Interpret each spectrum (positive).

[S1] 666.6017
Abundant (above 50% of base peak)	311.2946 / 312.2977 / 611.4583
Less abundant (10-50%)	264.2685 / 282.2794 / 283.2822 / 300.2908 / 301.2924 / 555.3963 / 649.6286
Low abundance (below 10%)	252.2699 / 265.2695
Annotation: Ion formula probably C41H80NO5+. Much of the strong signal is not assigned to this ion. Eluted at 64.3 min.

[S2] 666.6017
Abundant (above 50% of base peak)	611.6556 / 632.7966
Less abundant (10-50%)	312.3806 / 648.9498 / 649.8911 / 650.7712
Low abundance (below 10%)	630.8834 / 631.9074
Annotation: The ion is C41H80NO5+. This scan alone may not settle the call. Much of the strong signal is not assigned to this ion. Eluted at 64.3 min.

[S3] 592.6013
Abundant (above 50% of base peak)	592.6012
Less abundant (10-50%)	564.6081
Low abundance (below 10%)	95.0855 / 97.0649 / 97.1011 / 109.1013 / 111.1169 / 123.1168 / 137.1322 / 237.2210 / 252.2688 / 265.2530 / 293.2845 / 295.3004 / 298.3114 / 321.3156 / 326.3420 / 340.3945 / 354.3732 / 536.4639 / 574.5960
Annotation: Ion C39H78NO2+, likely [M+H]+ of C39H77NO2; structure open. Estimated probability 0.72. Eluted at 64.4 min.
Peak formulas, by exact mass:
  592.6012: precursor
  574.5960: C39H76NO+
  564.6081: C38H78NO+
  354.3732: C23H48NO+
  340.3945: C23H50N+
  326.3420: C21H44NO+
  321.3156: C22H41O+
  298.3114: C19H40NO+
  295.3004: C20H39O+
  293.2845: C20H37O+
  265.2530: C18H33O+
  252.2688: C17H34N+
  237.2210: C16H29O+
  137.1322: C10H17+
  123.1168: C9H15+
  111.1169: C8H15+
  109.1013: C8H13+
  97.1011: C7H13+
  97.0649: C6H9O+
  95.0855: C7H11+

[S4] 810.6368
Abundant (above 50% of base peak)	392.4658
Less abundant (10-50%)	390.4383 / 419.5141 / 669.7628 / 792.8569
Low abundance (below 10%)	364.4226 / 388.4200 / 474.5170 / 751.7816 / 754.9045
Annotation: The ion is C47H89NO7P+. This scan alone may not settle the call. Much of the strong signal is not assigned to this ion. Eluted at 64.4 min.

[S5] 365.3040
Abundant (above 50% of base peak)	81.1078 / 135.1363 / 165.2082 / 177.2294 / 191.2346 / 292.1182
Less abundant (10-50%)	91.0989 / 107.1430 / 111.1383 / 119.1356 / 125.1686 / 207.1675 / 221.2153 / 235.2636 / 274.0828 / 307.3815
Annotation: The ion is C23H41O3+. This scan alone may not settle the call. Much of the strong signal is not assigned to this ion. Eluted at 64.4 min.

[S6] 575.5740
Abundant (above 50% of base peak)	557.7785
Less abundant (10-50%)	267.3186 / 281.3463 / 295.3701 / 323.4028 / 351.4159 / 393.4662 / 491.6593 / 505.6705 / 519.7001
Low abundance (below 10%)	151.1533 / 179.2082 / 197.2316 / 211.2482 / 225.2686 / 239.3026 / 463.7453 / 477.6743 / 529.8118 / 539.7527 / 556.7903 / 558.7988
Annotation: Ion formula probably C39H75O2+. This ion alone may not settle the call. Much of the strong signal is not assigned to this ion. Eluted at 64.5 min.

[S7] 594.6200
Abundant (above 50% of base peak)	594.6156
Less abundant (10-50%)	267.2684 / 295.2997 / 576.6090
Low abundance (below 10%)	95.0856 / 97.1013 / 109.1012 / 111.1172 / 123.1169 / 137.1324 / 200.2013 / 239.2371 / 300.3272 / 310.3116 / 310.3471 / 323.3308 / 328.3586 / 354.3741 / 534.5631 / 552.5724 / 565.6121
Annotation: Formula candidates: C39H80NO2+, score 0.90. If right, neutral C39H79NO2, [M+H]+. If C39H80NO2+: peaks explained: 576.6090 C39H78NO+, 552.5724 C36H74NO2+, 534.5631 C36H72NO+, 354.3741 C23H48NO+, 328.3586 C21H46NO+, 323.3308 C22H43O+, 310.3471 C21H44N+, 310.3116 C20H40NO+, 300.3272 C19H42NO+, 295.2997 C20H39O+, 267.2684 C18H35O+, 239.2371 C16H31O+, 200.2013 C12H26NO+, 137.1324 C10H17+, 123.1169 C9H15+, 111.1172 C8H15+, 109.1012 C8H13+, 97.1013 C7H13+, 95.0856 C7H11+. Neutral losses: H2O to 576.6090. Eluted at 64.5 min.

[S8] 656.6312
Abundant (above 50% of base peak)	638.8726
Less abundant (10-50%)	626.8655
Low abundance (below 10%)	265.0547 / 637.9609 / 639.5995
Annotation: Ion formula probably C44H82NO2+. This scan alone may not settle the call. Much of the strong signal is not assigned to this ion. Eluted at 64.5 min.

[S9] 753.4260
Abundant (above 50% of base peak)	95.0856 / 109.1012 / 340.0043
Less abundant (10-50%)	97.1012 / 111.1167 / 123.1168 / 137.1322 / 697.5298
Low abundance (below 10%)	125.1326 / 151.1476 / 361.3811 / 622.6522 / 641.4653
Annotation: Small ions: 137.1322 C10H17+, 125.1326 C9H17+, 123.1168 C9H15+, 111.1167 C8H15+, 109.1012 C8H13+, 97.1012 C7H13+, 95.0856 C7H11+. Eluted at 64.6 min.

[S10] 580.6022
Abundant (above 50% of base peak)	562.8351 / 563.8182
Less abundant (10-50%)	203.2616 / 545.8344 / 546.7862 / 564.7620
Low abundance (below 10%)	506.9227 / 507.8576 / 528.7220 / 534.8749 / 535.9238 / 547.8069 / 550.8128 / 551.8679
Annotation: Ion formula probably C38H78NO2+. This scan alone may not settle the call. Eluted at 64.7 min.

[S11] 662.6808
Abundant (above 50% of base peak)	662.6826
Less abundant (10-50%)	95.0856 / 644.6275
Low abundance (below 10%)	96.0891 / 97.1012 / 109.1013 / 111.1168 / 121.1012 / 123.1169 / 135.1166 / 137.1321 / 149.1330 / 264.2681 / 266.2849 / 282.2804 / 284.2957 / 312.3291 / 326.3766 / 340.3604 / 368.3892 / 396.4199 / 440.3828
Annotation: Likely inorganic or metal-containing ion. This scan alone may not settle the call. Estimated probability 0.70. Eluted at 64.7 min.

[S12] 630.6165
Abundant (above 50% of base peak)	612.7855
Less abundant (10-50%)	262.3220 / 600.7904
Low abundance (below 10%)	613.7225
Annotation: Likely inorganic or metal-containing ion. Estimated probability 0.80. Eluted at 64.8 min.

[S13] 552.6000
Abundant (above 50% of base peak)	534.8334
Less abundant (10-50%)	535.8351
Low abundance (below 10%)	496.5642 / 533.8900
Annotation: Likely inorganic or metal-containing ion. This scan alone may not settle the call. Estimated probability 0.74. Eluted at 64.8 min.

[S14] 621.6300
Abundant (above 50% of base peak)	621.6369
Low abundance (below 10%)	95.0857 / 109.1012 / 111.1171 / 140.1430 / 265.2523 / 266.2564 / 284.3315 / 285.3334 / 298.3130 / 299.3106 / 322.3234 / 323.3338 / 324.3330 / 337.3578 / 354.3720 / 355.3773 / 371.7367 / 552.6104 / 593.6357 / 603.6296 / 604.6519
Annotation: Neutral losses: CO to 593.6357. Small ions: 140.1430 C9H18N+, 111.1171 C8H15+, 109.1012 C8H13+, 95.0857 C7H11+. Eluted at 64.8 min.

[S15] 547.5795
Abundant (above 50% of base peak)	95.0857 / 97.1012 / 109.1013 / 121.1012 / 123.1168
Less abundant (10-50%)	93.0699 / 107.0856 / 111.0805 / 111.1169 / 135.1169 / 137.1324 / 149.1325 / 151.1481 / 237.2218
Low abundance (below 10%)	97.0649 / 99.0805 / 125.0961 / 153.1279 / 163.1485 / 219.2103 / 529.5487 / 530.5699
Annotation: Ion formula probably C38H75O+. Estimated probability 0.62. Eluted at 64.8 min.
Peak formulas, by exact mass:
  237.2218: C16H29O+
  219.2103: C16H27+
  163.1485: C12H19+
  153.1279: C10H17O+
  151.1481: C11H19+
  149.1325: C11H17+
  137.1324: C10H17+
  135.1169: C10H15+
  125.0961: C8H13O+
  123.1168: C9H15+
  121.1012: C9H13+
  111.1169: C8H15+
  111.0805: C7H11O+
  109.1013: C8H13+
  107.0856: C8H11+
  99.0805: C6H11O+
  97.1012: C7H13+
  97.0649: C6H9O+
  95.0857: C7H11+
  93.0699: C7H9+

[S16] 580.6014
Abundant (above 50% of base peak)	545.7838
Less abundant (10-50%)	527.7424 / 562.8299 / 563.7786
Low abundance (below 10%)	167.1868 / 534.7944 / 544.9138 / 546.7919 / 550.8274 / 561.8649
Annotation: Ion formula probably C38H78NO2+. This scan alone may not settle the call. Much of the strong signal is not assigned to this ion. Eluted at 64.8 min.

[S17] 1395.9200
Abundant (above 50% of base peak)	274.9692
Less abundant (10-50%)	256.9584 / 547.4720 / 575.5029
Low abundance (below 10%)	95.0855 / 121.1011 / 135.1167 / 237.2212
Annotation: Ion C75H138NaO17P2+, likely [M+Na]+ of C75H138O17P2; structure open. Likely class: Glycerophospholipids. Estimated probability 0.82. Eluted at 65.0 min.
Peak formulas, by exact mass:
  274.9692: C3H10NaO9P2+
  256.9584: C3H8NaO8P2+
  237.2212: C16H29O+
  135.1167: C10H15+
  121.1011: C9H13+
  95.0855: C7H11+

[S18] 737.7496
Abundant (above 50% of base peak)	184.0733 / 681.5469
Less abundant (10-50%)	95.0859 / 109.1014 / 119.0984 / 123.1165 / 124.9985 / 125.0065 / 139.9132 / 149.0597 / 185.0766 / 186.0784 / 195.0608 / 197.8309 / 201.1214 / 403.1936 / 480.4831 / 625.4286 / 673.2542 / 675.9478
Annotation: Small ions: 123.1165 C9H15+, 109.1014 C8H13+, 95.0859 C7H11+. Eluted at 65.0 min.

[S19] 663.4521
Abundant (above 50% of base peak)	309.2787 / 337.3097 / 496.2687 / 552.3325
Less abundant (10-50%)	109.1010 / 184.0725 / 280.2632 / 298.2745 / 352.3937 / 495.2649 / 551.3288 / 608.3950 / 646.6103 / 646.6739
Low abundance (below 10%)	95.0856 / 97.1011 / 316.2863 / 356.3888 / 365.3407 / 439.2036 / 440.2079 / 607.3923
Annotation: Ion C42H64O4P+, likely [M+H]+ of C42H63O4P; structure open. Eluted at 65.0 min.

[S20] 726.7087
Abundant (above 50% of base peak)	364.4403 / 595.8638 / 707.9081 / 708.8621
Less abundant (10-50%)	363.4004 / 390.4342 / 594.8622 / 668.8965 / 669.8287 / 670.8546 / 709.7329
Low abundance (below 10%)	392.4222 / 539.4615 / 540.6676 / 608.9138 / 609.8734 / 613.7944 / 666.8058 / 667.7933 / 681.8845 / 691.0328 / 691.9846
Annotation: Ion formula probably C49H92NO2+. Much of the strong signal is not assigned to this ion. Eluted at 65.1 min.

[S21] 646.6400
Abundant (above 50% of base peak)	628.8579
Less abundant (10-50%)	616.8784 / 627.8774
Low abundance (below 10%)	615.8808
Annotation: Ion formula probably C43H82NO2+. The selected precursor is its M+2 isotope peak. Eluted at 65.2 min.

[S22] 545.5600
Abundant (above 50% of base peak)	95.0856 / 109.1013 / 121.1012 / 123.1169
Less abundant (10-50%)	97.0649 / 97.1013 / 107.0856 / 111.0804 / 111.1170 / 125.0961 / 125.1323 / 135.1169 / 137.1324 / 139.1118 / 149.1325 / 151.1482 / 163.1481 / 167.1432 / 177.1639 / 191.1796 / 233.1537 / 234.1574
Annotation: Small ions: 163.1481 C12H19+, 151.1482 C11H19+, 149.1325 C11H17+, 137.1324 C10H17+, 135.1169 C10H15+, 125.1323 C9H17+, 123.1169 C9H15+, 121.1012 C9H13+, 111.1170 C8H15+, 109.1013 C8H13+, 107.0856 C8H11+, 97.1013 C7H13+, 95.0856 C7H11+. Eluted at 65.2 min.

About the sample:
Sample origin: Homo sapiens
Instrument: LTQ Orbitrap Velos
Run details: method: lipidomics LC-MS/MS positive mode, HSS T3 column, LTQ Orbitrap Velos; time: 24 h; treatment: mock infection; material: primary human airway epithelial cells
Study: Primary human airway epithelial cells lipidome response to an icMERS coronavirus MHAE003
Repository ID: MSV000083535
